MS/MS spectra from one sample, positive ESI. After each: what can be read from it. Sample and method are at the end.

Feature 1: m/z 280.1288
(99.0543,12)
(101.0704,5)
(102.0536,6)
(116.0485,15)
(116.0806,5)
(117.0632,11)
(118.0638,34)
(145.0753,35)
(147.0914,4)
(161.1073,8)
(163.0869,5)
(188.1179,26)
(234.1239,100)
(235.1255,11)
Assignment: Ranked ion formulas (unconfirmed): C13H18N3O4+ 0.57. If right, neutral C13H17N3O4, [M+H]+. Under C13H18N3O4+: assigned ions: 234.1239 C12H16N3O2+, 188.1179 C11H14N3+, 163.0869 C9H11N2O+, 161.1073 C10H13N2+, 147.0914 C9H11N2+, 145.0753 C9H9N2+, 118.0638 C8H8N+, 116.0806 C4H10N3O+, 116.0485 C8H6N+, 102.0536 C4H8NO2+, 101.0704 C4H9N2O+, 99.0543 C4H7N2O+. Mass differences fit CH2O2 to 234.1239. It comes off at 2.8 min.

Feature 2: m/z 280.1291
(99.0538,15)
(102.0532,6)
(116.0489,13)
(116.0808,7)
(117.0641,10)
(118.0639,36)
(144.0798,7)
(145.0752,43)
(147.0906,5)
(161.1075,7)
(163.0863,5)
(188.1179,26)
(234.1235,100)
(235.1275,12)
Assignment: Ranked ion formulas (unconfirmed): C13H18N3O4+ 0.48; C11H23NO5P+ 0.24. Mass differences fit CH2O2 to 234.1235. Low-mass fragments fit 102.0532 C4H8NO2+. It comes off at 2.8 min.

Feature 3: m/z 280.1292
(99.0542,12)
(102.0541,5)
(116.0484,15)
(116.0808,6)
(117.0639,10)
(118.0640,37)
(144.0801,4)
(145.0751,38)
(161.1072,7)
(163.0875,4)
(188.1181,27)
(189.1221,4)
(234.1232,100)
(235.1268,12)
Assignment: Ranked ion formulas (unconfirmed): C13H18N3O4+ 0.23. Mass differences fit CH2O2 to 234.1232. Low-mass fragments fit 117.0639 C4H9N2O2+. It comes off at 2.9 min.

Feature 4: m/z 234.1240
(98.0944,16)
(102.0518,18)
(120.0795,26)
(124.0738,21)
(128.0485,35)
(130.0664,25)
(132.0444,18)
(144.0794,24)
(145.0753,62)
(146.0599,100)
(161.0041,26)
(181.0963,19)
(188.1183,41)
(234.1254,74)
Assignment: Ranked ion formulas (unconfirmed): C12H16N3O2+ 0.16. Mass differences fit CH2O2 to 188.1183. Low-mass fragments fit 98.0944 C6H12N+. It comes off at 2.9 min.

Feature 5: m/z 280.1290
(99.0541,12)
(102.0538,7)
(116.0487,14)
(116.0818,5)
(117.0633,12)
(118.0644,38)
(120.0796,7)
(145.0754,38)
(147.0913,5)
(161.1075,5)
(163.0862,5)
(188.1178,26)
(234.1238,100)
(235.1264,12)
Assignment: Ranked ion formulas (unconfirmed): C13H18N3O4+ 0.37. Mass differences fit CH2O2 to 234.1238. Low-mass fragments fit 117.0633 C4H9N2O2+, 102.0538 C4H8NO2+. It comes off at 2.9 min.

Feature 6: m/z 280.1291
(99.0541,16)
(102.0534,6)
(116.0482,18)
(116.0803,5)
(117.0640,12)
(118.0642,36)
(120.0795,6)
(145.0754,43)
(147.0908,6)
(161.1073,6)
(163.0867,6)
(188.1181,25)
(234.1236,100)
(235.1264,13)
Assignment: Ranked ion formulas (unconfirmed): C11H23NO5P+ 0.59; C13H18N3O4+ 0.38. If right, neutral C11H22NO5P, [M+H]+. Under C11H23NO5P+: peaks explained: 234.1236 C10H21NO3P+, 120.0795 C8H10N+, 118.0642 C8H8N+, 116.0482 C8H6N+, 102.0534 C4H8NO2+. Mass differences fit CH2O2 to 234.1236. It comes off at 2.9 min.

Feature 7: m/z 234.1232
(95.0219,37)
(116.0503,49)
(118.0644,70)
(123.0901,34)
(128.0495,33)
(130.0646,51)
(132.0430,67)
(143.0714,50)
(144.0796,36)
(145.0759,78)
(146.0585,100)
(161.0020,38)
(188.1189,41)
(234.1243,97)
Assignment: Ranked ion formulas (unconfirmed): C12H16N3O2+ 0.70. If right, neutral C12H15N3O2, [M+H]+. Under C12H16N3O2+: fragments: 188.1189 C11H14N3+, 146.0585 C9H8NO+, 145.0759 C9H9N2+, 144.0796 C10H10N+, 132.0430 C8H6NO+, 130.0646 C9H8N+, 128.0495 C9H6N+, 123.0901 C7H11N2+, 118.0644 C8H8N+, 116.0503 C8H6N+, 95.0219 C4H3N2O+. Mass differences fit CH2O2 to 188.1189. It comes off at 2.9 min.

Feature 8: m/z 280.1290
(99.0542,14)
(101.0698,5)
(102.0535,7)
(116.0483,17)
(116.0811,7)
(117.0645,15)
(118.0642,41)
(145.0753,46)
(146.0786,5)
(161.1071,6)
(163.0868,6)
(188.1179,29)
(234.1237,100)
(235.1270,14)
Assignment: Ranked ion formulas (unconfirmed): C13H18N3O4+ 0.38. Mass differences fit CH2O2 to 234.1237. Low-mass fragments fit 102.0535 C4H8NO2+, 101.0698 C4H9N2O+. It comes off at 2.9 min.

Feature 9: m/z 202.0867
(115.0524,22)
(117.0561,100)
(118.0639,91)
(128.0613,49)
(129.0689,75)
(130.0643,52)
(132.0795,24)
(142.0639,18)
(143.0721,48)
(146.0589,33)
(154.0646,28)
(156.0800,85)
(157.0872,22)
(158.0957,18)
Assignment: Likely formula C12H11NO2 ([M+H]+, ion C12H12NO2+). A better scan would help confirm this. It comes off at 3.0 min.
Structure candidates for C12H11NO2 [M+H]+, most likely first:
- 3-(1H-indol-3-yl)-2-methylprop-2-enoic acid, CC(=Cc1c[nH]c2ccccc12)C(=O)O 0.16
- 3-methyl-4,9-dihydro-3H-pyrano[3,4-b]indol-1-one, CC1Cc2c([nH]c3ccccc23)C(=O)O1 0.04
- not listed 0.80
Peak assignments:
- 115.0524 C9H7+ loss of C3H5NO2
- 118.0639 C8H8N+ loss of C4H4O2
- 129.0689 C10H9+ loss of C2H3NO2
- 130.0643 C9H8N+ loss of C3H4O2
- 132.0795 C9H10N+ loss of C3H2O2
- 142.0639 C10H8N+ loss of C2H4O2
- 146.0589 C9H8NO+ loss of C3H4O
- 154.0646 C11H8N+ loss of CH4O2
- 156.0800 C11H10N+ loss of CH2O2
- 158.0957 C11H12N+ loss of CO2

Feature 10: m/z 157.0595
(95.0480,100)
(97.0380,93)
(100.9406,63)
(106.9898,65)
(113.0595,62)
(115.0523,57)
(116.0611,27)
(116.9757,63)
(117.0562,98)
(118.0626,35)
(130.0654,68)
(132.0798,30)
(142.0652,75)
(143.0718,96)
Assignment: Mass differences fit C2H4O2 to 97.0380. It comes off at 3.4 min.

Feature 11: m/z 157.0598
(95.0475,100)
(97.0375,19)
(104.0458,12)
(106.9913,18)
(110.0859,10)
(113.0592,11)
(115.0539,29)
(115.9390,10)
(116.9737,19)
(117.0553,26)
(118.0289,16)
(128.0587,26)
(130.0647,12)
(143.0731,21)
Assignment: Ranked ion formulas (unconfirmed): C6H9N2O3+ 0.39. It comes off at 3.5 min.

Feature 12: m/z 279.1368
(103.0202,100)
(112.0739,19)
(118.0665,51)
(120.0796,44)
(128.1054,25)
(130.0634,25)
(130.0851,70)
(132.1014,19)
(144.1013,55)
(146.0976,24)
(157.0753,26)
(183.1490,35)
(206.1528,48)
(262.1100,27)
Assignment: Ranked ion formulas (unconfirmed): C11H23N2O4S+ 0.39. Mass differences fit NH3 to 262.1100. It comes off at 3.5 min.

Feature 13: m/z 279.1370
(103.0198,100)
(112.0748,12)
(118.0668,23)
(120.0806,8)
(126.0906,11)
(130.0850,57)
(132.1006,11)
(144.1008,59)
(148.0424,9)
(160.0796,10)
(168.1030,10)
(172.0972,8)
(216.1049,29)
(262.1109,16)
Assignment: Best ion formula, uncertain: C11H23N2O4S+. It comes off at 3.5 min.
Peak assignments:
- 103.0198 C4H7OS+
- 112.0748 C6H10NO+
- 118.0668 C5H12NS+
- 120.0806 C8H10N+
- 126.0906 C7H12NO+
- 130.0850 C6H12NO2+
- 132.1006 C6H14NO2+
- 144.1008 C7H14NO2+
- 148.0424 C5H10NO2S+
- 160.0796 C7H14NOS+
- 172.0972 C8H14NO3+
- 216.1049 C10H18NO2S+ loss of CH5NO2
- 262.1109 C11H20NO4S+ loss of NH3

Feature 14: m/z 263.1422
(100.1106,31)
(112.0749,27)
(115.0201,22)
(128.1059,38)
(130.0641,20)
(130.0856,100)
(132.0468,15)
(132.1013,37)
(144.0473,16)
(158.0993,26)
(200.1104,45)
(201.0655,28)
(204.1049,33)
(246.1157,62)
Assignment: Ranked ion formulas (unconfirmed): C11H23N2O3S+ 0.58. If right, neutral C11H22N2O3S, [M+H]+. Under C11H23N2O3S+: main product ions: 246.1157 C11H20NO3S+, 204.1049 C9H18NO2S+, 200.1104 C10H18NOS+, 158.0993 C8H16NS+, 144.0473 C6H10NOS+, 132.1013 C6H14NO2+, 132.0468 C5H10NOS+, 130.0856 C6H12NO2+, 130.0641 C9H8N+, 128.1059 C7H14NO+, 115.0201 C5H7OS+, 112.0749 C6H10NO+, 100.1106 C6H14N+. Mass differences fit NH3 to 246.1157. It comes off at 3.6 min.

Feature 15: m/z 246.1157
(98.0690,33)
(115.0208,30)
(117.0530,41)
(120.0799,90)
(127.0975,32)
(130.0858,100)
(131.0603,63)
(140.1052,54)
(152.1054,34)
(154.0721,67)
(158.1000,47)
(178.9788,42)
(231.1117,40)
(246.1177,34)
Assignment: Low-mass fragments fit 117.0530 C5H9O3+. It comes off at 3.6 min.

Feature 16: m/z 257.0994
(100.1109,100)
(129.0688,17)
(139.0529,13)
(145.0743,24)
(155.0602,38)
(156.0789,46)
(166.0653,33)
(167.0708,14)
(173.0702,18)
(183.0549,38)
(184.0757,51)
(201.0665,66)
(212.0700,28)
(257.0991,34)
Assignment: No confident match or formula. It comes off at 3.6 min.

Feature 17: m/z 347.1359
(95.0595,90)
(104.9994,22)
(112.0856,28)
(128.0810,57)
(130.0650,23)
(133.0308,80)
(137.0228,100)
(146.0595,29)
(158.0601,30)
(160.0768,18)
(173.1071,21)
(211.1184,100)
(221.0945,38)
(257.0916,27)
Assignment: Best ion formula, uncertain: C16H19N4O5+. It comes off at 3.6 min.
Structure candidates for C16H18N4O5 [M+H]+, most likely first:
- CC1OC(c2cccc(O)c2O)=NC1C(=O)N(O)CCc1c[nH]cn1 0.23
- OPV, CC1ON(CCc2cnc[nH]2)C(=O)C1NC(=O)c1cccc(O)c1O 0.20
- not listed 0.57
Peak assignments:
- 95.0595 C5H7N2+
- 112.0856 C5H10N3+
- 128.0810 C5H10N3O+
- 130.0650 C9H8N+
- 137.0228 C7H5O3+
- 146.0595 C9H8NO+
- 158.0601 C10H8NO+
- 173.1071 C11H13N2+
- 211.1184 C9H15N4O2+
- 257.0916 C14H13N2O3+ loss of C2H6N2O2

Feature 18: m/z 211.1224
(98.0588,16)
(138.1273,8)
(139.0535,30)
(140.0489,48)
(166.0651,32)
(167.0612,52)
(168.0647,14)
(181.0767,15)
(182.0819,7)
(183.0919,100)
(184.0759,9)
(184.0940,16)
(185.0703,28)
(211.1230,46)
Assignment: Best ion formula, uncertain: C14H15N2+. It comes off at 3.6 min.
Peak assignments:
- 139.0535 C11H7+ loss of C3H8N2
- 140.0489 C10H6N+ loss of C4H9N
- 166.0651 C12H8N+ loss of C2H7N
- 167.0612 C11H7N2+ loss of C3H8
- 181.0767 C12H9N2+ loss of C2H6
- 183.0919 C12H11N2+ loss of C2H4
- 211.1230 C14H15N2+ precursor

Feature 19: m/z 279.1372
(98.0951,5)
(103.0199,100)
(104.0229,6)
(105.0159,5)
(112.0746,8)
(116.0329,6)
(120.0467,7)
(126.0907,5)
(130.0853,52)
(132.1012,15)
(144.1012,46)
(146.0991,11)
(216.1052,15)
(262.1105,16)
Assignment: Ranked ion formulas (unconfirmed): C11H23N2O4S+ 0.53. If right, neutral C11H22N2O4S, [M+H]+. Under C11H23N2O4S+: fragment formulas: 262.1105 C11H20NO4S+, 216.1052 C10H18NO2S+, 146.0991 C7H16NS+, 144.1012 C7H14NO2+, 132.1012 C6H14NO2+, 130.0853 C6H12NO2+, 126.0907 C7H12NO+, 120.0467 C4H10NOS+, 116.0329 C4H6NO3+, 112.0746 C6H10NO+, 105.0159 C3H5O4+, 103.0199 C4H7OS+, 98.0951 C6H12N+. Mass differences fit NH3 to 262.1105. It comes off at 3.7 min.

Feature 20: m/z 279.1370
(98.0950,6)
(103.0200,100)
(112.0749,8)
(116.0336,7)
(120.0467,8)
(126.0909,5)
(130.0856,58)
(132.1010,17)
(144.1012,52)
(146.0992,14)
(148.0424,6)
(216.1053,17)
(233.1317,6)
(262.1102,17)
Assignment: Ranked ion formulas (unconfirmed): C11H23N2O4S+ 0.55. If right, neutral C11H22N2O4S, [M+H]+. Under C11H23N2O4S+: peaks explained: 262.1102 C11H20NO4S+, 233.1317 C10H21N2O2S+, 216.1053 C10H18NO2S+, 148.0424 C5H10NO2S+, 146.0992 C7H16NS+, 144.1012 C7H14NO2+, 132.1010 C6H14NO2+, 130.0856 C6H12NO2+, 126.0909 C7H12NO+, 120.0467 C4H10NOS+, 116.0336 C4H6NO3+, 112.0749 C6H10NO+, 103.0200 C4H7OS+, 98.0950 C6H12N+. Mass differences fit NH3 to 262.1102. It comes off at 3.7 min.

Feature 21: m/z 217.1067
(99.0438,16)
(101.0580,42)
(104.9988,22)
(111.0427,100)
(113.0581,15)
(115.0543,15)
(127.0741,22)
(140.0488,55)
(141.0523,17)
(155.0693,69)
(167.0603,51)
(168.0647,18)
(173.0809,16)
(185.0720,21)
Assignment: Best ion formula, uncertain: C9H14N4NaO+. A better scan would help confirm this. It comes off at 3.7 min.

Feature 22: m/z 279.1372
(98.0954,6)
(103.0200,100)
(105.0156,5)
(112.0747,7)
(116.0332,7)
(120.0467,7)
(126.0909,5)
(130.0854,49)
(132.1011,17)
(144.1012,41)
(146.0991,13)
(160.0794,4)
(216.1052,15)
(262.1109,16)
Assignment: Ranked ion formulas (unconfirmed): C11H23N2O4S+ 0.51. If right, neutral C11H22N2O4S, [M+H]+. Under C11H23N2O4S+: assigned ions: 262.1109 C11H20NO4S+, 216.1052 C10H18NO2S+, 160.0794 C7H14NOS+, 146.0991 C7H16NS+, 144.1012 C7H14NO2+, 132.1011 C6H14NO2+, 130.0854 C6H12NO2+, 126.0909 C7H12NO+, 120.0467 C4H10NOS+, 116.0332 C4H6NO3+, 112.0747 C6H10NO+, 103.0200 C4H7OS+, 98.0954 C6H12N+. Mass differences fit NH3 to 262.1109. It comes off at 3.8 min.

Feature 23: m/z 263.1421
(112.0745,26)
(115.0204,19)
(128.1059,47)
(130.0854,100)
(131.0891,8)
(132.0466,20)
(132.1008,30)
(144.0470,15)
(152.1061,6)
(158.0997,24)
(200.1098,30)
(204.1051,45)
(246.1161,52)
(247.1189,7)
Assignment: Ranked ion formulas (unconfirmed): C11H23N2O3S+ 0.75. If right, neutral C11H22N2O3S, [M+H]+. Under C11H23N2O3S+: fragment formulas: 246.1161 C11H20NO3S+, 204.1051 C9H18NO2S+, 200.1098 C10H18NOS+, 158.0997 C8H16NS+, 152.1061 C9H14NO+, 144.0470 C6H10NOS+, 132.1008 C6H14NO2+, 132.0466 C5H10NOS+, 130.0854 C6H12NO2+, 128.1059 C7H14NO+, 115.0204 C5H7OS+, 112.0745 C6H10NO+. Mass differences fit NH3 to 246.1161. It comes off at 3.8 min.

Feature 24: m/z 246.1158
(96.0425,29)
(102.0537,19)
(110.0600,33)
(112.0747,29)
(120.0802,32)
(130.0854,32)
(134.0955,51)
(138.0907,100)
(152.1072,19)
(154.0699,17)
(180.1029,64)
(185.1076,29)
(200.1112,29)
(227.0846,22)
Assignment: Ranked ion formulas (unconfirmed): C11H20NO3S+ 0.33. Mass differences fit CH2O2 to 200.1112. Low-mass fragments fit 102.0537 C4H8NO2+. It comes off at 3.8 min.

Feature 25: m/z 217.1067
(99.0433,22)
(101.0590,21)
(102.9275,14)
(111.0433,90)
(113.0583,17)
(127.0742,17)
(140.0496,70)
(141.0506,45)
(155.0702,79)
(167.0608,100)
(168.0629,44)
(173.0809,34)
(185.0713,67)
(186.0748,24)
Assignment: Best ion formula, uncertain: C9H14N4NaO+. A better scan would help confirm this. Much of the strong signal is not assigned to this ion. It comes off at 3.8 min.

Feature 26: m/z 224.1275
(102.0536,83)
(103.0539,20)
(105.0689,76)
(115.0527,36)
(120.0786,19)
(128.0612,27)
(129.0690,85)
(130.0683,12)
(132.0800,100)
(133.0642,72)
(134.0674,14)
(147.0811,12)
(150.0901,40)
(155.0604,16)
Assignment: Best ion formula, uncertain: C12H18NO3+. It comes off at 3.8 min.
Peak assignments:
- 102.0536 C4H8NO2+
- 103.0539 C8H7+
- 105.0689 C8H9+
- 115.0527 C9H7+
- 120.0786 C8H10N+
- 129.0690 C10H9+ loss of C2H9NO3
- 132.0800 C9H10N+ loss of C3H8O3
- 133.0642 C9H9O+ loss of C3H9NO2
- 147.0811 C10H11O+ loss of C2H7NO2
- 150.0901 C9H12NO+ loss of C3H6O2

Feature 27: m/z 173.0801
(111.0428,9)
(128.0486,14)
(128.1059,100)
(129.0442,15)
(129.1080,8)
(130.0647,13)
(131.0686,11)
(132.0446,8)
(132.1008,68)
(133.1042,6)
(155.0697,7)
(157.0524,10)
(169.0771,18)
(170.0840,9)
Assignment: Best ion formula, uncertain: C8H13O4+. A better scan would help confirm this. Much of the strong signal is not assigned to this ion. It comes off at 3.8 min.

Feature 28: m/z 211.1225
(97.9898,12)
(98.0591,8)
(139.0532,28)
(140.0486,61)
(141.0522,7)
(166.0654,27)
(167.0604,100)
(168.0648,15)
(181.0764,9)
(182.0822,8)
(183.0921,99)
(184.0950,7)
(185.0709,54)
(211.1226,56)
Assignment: Best ion formula, uncertain: C14H15N2+. It comes off at 3.8 min.
Peak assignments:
- 139.0532 C11H7+ loss of C3H8N2
- 140.0486 C10H6N+ loss of C4H9N
- 166.0654 C12H8N+ loss of C2H7N
- 167.0604 C11H7N2+ loss of C3H8
- 181.0764 C12H9N2+ loss of C2H6
- 183.0921 C12H11N2+ loss of C2H4
- 211.1226 C14H15N2+ precursor

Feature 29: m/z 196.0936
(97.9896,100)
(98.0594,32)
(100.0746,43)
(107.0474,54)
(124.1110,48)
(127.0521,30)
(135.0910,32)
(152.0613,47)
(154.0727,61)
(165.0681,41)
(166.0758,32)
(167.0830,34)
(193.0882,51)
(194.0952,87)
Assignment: Best ion formula, uncertain: C8H15NNaO3+. This ion alone may not settle the call. Much of the strong signal is not assigned to this ion. It comes off at 3.9 min.

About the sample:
Organism: Photorhabdus or Xenorhabdus
Acquired on: impact
Preparation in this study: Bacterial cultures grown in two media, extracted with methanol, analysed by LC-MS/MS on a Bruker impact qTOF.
Extract: methanol
Material: bacterial culture extract
Method: Bruker impact qTOF LC-MS/MS
Study: PhotoXeno Thai screen
Accession: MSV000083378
